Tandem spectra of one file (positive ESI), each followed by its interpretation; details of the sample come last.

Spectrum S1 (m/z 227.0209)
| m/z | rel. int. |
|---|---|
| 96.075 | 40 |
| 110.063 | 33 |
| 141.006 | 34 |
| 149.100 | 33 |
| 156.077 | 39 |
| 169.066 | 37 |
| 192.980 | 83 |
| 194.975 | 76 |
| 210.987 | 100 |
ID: Reads as inorganic or metal-containing ion. A better scan would help confirm this. Confidence 0.77. tR 2.4 min.

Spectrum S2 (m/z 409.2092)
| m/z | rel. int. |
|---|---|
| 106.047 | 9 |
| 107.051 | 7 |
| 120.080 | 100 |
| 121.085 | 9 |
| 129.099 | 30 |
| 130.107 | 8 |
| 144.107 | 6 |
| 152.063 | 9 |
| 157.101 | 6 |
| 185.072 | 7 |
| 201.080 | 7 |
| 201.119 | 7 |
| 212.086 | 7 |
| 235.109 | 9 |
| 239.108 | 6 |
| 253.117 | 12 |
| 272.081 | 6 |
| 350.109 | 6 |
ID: Low-mass fragments fit 157.101 C12H13+, 120.080 C8H10N+. tR 2.5 min.

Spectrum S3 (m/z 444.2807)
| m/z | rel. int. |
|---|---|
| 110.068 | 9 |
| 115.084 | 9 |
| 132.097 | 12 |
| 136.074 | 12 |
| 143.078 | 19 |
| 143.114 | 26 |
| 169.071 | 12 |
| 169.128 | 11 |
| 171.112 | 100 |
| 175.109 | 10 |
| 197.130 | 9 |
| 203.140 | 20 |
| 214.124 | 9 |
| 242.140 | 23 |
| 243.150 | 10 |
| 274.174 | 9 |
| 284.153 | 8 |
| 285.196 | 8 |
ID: Low-mass fragments fit 115.084 C5H11N2O+. tR 2.6 min.

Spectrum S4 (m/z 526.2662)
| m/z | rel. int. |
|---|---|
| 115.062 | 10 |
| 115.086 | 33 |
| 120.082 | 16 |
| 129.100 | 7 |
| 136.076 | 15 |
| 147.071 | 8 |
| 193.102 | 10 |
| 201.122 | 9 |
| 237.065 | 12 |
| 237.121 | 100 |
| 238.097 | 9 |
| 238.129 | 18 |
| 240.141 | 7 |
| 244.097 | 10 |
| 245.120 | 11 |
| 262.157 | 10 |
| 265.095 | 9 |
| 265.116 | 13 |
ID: Low-mass fragments fit 115.086 C5H11N2O+. tR 2.9 min.

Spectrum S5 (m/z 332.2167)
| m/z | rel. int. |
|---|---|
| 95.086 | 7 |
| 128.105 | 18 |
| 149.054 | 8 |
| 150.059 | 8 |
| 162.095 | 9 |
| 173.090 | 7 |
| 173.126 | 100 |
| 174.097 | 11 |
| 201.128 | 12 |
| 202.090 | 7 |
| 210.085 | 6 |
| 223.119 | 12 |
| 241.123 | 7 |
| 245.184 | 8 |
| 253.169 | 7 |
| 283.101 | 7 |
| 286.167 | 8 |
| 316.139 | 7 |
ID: Best ion formula, uncertain: C15H30N3O5+. A better scan would help confirm this. Confidence 0.70. tR 2.9 min.
Candidates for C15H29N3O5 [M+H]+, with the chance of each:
15% Thr-Val-Ile, CCC(C)C(NC(=O)C(NC(=O)C(N)C(C)O)C(C)C)C(=O)O
7% Thr-Val-Leu, CC(C)CC(NC(=O)C(NC(=O)C(N)C(C)O)C(C)C)C(=O)O
3% Ser-Ile-Ile, CCC(C)C(NC(=O)C(NC(=O)C(N)CO)C(C)CC)C(=O)O
75% none of these

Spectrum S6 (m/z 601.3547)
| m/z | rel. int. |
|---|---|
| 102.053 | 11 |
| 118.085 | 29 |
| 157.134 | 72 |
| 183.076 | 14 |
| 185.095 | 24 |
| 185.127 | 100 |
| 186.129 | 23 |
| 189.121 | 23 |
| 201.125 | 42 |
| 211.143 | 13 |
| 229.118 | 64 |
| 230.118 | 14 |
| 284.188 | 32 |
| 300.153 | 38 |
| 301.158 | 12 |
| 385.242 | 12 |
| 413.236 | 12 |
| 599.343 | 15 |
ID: Low-mass fragments fit 118.085 C5H12NO2+, 102.053 C4H8NO2+. tR 3.0 min.

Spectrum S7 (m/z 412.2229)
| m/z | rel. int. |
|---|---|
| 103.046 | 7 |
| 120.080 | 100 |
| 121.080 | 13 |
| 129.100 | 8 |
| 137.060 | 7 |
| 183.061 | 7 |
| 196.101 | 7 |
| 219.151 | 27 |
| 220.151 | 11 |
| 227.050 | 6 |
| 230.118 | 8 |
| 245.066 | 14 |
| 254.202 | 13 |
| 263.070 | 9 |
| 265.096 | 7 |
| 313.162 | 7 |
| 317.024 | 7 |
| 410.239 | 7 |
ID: Low-mass fragments fit 120.080 C8H10N+. tR 3.4 min.

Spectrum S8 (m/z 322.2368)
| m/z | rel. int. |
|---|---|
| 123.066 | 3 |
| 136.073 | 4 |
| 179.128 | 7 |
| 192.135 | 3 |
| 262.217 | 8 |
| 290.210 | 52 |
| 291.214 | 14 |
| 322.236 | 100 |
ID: Mass differences fit CH4O to 290.210, C2H4O2 to 262.217. [M+H]+ of C19H31NO3; a weak lead is methyl 12-(5-hydroxy-6-methyl-2-pyridinyl)dodecanoate, COC(=O)CCCCCCCCCCCc1ccc(O)c(C)n1 or something close to it. Confidence 0.50. tR 4.4 min.
Candidates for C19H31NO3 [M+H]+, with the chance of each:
27% methyl 12-(5-hydroxy-6-methyl-2-pyridinyl)dodecanoate, COC(=O)CCCCCCCCCCCc1ccc(O)c(C)n1
73% none of these

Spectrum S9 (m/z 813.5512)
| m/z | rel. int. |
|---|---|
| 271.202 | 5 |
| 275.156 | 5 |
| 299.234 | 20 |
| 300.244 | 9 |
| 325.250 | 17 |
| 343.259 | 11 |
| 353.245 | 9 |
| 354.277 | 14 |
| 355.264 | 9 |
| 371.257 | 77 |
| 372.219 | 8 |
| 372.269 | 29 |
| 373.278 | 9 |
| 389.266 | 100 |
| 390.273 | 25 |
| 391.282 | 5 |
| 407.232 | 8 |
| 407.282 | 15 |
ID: Best ion formula, uncertain: C48H77O10+. Confidence 0.78. tR 4.6 min.

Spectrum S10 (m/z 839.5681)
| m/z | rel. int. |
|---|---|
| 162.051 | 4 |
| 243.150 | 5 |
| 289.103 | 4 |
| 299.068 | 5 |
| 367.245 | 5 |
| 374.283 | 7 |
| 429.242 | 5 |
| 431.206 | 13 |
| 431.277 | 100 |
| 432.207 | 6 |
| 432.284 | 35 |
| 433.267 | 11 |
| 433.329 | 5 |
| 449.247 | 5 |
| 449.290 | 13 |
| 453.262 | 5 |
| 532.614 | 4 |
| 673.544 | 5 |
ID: Best ion formula, uncertain: C48H80NaO10+. A better scan would help confirm this. Confidence 0.67. tR 4.9 min.

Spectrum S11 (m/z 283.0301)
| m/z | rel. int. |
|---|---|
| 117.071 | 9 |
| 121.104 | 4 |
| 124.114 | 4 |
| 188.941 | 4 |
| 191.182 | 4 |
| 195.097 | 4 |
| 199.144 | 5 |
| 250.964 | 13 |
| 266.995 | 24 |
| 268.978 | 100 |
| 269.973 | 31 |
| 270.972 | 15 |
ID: Reads as inorganic or metal-containing ion. Confidence 0.80. tR 5.3 min.

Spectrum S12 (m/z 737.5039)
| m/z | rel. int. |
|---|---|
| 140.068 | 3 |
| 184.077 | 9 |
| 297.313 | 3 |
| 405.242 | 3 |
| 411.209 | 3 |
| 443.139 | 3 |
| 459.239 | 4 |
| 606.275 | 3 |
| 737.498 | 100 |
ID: Best ion formula, uncertain: C37H74N2O10P+. tR 5.9 min.

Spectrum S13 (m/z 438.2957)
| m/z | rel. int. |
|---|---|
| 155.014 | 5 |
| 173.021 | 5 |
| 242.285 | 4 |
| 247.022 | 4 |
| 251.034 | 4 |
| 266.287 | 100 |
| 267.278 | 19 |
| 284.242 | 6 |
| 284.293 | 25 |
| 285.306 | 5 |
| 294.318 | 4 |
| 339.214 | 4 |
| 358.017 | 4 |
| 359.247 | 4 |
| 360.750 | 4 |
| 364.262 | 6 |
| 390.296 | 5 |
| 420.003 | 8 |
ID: Composition C21H45NO6P+; not identified further. Much of the strong signal is not assigned to this ion. tR 5.9 min.

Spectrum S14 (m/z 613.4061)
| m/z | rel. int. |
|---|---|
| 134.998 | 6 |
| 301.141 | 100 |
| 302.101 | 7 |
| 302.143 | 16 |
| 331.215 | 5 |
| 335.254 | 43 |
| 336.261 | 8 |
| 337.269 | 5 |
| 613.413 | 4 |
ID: Best ion formula, uncertain: C35H58NaO7+. Another ion of the same compound would help confirm this. Confidence 0.70. tR 7.0 min.

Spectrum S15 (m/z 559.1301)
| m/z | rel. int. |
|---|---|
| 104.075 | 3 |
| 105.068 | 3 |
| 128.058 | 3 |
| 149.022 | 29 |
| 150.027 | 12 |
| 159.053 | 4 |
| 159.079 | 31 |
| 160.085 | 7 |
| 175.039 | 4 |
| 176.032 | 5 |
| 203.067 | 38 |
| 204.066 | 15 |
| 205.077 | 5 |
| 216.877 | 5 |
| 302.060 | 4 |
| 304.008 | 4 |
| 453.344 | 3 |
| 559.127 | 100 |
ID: Candidate ion formulas, none certain: C25H29NaO11P+ (score 0.09, explains 92%). tR 7.7 min.

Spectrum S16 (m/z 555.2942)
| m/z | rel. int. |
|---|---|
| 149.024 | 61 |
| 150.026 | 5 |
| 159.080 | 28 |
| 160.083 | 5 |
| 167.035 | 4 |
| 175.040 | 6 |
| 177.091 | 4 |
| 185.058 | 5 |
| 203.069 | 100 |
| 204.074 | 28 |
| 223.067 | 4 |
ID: Best ion formula, uncertain: C27H48NaO8S+. A better scan would help confirm this. Confidence 0.64. tR 7.7 min.

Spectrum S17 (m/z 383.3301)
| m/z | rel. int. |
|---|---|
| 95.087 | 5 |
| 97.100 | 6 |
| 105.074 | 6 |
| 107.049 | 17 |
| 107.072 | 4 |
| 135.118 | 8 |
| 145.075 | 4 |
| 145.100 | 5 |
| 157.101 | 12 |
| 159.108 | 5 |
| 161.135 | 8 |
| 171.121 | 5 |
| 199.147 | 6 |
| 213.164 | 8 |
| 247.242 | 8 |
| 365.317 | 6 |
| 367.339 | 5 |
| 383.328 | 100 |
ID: Mass differences fit H2O to 365.317. Composition C27H43O+; not identified further. tR 8.5 min.

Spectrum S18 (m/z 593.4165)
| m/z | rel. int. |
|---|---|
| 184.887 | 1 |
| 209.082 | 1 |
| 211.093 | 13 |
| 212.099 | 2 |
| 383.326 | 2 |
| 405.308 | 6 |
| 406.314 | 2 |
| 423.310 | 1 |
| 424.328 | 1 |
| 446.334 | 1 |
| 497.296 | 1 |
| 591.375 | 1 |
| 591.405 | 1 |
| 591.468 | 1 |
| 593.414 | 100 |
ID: Tentatively CC(C)CCCC(C)C1CCC2C3C(=O)C=C4CC(OC(=O)CCCCCCCC(=O)O)CCC4(C)C3CCC12C (C36H58O5, [M+Na]+). Likely class: Steroids and steroid derivatives. Confidence 0.62. tR 8.8 min.
Candidates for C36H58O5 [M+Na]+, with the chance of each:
62% CC(C)CCCC(C)C1CCC2C3C(=O)C=C4CC(OC(=O)CCCCCCCC(=O)O)CCC4(C)C3CCC12C
5% CC(C)CCC(=O)C(C)C1CCC2C3CC=C4CC(OC(=O)CCCCCCCC(=O)O)CCC4(C)C3CCC12C
33% none of these

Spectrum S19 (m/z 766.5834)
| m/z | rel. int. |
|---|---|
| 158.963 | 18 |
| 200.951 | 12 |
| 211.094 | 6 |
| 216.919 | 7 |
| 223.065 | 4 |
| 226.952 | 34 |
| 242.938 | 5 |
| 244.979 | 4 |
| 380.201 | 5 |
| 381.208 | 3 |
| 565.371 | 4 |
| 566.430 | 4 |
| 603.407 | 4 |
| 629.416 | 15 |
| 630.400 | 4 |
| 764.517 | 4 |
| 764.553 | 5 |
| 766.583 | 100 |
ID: Best ion formula, uncertain: C42H81NNaO9+. Another ion of the same compound would help confirm this. tR 9.0 min.

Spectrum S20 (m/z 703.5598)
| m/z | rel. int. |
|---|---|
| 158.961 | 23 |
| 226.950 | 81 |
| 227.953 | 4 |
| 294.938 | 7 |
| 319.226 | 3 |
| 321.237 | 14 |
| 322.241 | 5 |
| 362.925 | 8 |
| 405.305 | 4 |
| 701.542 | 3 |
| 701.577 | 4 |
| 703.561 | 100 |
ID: Best ion formula, uncertain: C45H76NaO4+. A better scan would help confirm this. tR 11.6 min.

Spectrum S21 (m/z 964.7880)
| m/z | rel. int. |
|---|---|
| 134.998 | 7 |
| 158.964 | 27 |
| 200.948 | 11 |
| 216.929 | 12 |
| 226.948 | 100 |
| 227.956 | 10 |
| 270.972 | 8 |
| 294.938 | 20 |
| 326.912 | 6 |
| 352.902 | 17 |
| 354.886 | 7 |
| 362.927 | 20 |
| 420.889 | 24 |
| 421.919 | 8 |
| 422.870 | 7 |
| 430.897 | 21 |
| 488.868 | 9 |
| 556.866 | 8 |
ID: Likely salt cluster ion: C13H13O26ClNa15+. A better scan would help confirm this. Confidence 0.64. tR 12.1 min.

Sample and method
Source given for the study: animalia
Acquired on: maXis
Preparation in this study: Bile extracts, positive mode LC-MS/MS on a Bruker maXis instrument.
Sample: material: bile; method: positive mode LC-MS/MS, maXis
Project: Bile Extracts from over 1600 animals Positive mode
Keywords: Bile Acids, Animals, Bile Salts
Repository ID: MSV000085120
